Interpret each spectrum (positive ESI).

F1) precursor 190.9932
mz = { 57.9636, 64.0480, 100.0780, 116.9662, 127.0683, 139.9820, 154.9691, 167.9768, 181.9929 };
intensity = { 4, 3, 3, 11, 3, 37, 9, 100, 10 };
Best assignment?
Reads as inorganic or metal-containing ion. Confidence 0.80. Retention 7.3 min.

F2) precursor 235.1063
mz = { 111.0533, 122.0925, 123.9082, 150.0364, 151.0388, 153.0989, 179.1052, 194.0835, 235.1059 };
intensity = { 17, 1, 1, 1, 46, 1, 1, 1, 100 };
assignment = ["", "", "", "", "C8H7O3+ loss of C4H8N2", "", "", "", "C12H15N2O3+ precursor"]
What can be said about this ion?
Best ion formula, uncertain: C12H15N2O3+. A better scan would help confirm this. Confidence 0.61. Retention 7.9 min.

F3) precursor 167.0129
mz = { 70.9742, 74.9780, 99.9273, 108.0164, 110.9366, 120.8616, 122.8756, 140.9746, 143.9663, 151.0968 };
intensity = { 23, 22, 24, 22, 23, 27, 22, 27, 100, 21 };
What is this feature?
Reads as inorganic or metal-containing ion. A better scan would help confirm this. Confidence 0.56. Retention 7.5 min.

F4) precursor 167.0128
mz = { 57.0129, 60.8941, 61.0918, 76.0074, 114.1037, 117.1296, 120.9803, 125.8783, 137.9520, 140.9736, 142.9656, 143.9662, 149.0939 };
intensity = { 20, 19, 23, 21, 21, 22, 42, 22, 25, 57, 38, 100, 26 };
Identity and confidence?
Reads as inorganic or metal-containing ion. Confidence 0.80. Retention 7.9 min.

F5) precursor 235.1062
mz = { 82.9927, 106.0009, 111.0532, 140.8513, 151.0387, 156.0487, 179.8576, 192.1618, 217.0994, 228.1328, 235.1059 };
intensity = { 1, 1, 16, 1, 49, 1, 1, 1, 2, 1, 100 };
assignment = ["", "", "", "", "C8H7O3+ loss of C4H8N2", "", "", "", "", "", "C12H15N2O3+ precursor"]
What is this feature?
Best ion formula, uncertain: C12H15N2O3+. Confidence 0.62. Retention 7.2 min.

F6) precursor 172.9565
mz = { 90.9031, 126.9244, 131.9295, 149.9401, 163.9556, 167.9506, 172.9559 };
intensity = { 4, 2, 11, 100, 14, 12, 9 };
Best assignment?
Reads as inorganic or metal-containing ion. Confidence 0.80. Retention 7.4 min.

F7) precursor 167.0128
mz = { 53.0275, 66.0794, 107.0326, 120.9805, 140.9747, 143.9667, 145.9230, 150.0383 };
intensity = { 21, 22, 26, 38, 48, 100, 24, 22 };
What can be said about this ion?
Reads as inorganic or metal-containing ion. A better scan would help confirm this. Confidence 0.73. Retention 7.1 min.

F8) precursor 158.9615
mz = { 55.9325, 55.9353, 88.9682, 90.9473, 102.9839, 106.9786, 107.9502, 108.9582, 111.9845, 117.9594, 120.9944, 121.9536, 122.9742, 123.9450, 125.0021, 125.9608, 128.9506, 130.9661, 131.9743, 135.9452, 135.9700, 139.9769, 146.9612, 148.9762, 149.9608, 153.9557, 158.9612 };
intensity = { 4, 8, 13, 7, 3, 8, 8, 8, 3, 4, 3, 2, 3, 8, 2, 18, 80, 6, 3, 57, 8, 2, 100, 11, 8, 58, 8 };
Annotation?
Reads as inorganic or metal-containing ion. Confidence 0.80. Retention 8.1 min.

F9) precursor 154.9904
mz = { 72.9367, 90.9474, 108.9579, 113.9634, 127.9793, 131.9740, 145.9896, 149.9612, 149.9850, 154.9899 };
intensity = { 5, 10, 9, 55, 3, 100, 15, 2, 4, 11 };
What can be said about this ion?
Reads as inorganic or metal-containing ion. Confidence 0.80. Retention 8.1 min.

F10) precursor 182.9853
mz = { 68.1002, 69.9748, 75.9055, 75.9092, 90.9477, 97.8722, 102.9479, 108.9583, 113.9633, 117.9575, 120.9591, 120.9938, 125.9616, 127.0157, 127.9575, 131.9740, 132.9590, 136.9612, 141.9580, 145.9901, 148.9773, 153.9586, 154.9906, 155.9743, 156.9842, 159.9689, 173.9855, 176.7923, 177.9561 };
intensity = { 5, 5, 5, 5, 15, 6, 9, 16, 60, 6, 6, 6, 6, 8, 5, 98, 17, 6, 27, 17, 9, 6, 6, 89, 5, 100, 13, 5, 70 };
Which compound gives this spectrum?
Reads as inorganic or metal-containing ion. Confidence 0.80. Retention 8.1 min.

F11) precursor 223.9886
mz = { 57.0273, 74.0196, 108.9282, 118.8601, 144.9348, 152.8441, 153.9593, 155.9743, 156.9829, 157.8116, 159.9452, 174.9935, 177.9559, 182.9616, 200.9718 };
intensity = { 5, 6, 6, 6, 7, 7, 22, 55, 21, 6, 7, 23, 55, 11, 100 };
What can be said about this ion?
Reads as inorganic or metal-containing ion. Confidence 0.80. Retention 7.2 min.

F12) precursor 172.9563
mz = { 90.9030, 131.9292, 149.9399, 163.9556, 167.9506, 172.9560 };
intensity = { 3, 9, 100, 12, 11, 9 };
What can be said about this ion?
Reads as inorganic or metal-containing ion. Confidence 0.80. Retention 7.9 min.

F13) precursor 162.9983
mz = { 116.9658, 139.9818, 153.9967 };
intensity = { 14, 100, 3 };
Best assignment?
Reads as inorganic or metal-containing ion. A better scan would help confirm this. Confidence 0.53. Retention 7.5 min.

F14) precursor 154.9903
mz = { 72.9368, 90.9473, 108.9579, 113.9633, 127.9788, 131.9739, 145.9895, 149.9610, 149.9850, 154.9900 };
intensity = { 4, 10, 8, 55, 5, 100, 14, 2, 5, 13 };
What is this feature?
Reads as inorganic or metal-containing ion. Confidence 0.80. Retention 7.6 min.

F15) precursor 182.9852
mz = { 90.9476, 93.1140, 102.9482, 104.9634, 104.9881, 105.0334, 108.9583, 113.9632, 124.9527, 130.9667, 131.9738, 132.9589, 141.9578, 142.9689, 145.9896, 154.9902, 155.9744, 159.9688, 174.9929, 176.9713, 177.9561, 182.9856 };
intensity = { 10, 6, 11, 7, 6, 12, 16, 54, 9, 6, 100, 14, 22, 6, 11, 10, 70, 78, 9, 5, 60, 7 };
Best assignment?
Reads as inorganic or metal-containing ion. Confidence 0.80. Retention 7.5 min.

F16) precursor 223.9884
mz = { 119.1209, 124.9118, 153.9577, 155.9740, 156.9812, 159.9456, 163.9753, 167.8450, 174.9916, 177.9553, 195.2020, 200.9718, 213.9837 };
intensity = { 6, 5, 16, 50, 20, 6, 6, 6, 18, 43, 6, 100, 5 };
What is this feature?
Reads as inorganic or metal-containing ion. Confidence 0.80. Retention 7.8 min.

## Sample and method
Acquired on: LTQ Orbitrap Elite
Run type: pooled QC
Study: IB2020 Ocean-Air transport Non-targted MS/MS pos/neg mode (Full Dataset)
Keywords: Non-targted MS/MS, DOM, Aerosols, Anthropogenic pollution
